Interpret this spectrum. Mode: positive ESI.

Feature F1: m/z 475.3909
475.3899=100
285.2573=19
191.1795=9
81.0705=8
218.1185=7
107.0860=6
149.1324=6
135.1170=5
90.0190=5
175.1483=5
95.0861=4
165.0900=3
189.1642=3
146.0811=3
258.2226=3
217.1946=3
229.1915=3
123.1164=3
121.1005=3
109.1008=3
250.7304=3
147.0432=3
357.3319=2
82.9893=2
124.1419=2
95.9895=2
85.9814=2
Small ions: 149.1324 C11H17+, 146.0811 C6H12NO3+, 135.1170 C10H15+. Elutes at 403 s.

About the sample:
Organism or sample type: Sarcococca ruscifolia
Instrument: Orbitrap Fusion
Sample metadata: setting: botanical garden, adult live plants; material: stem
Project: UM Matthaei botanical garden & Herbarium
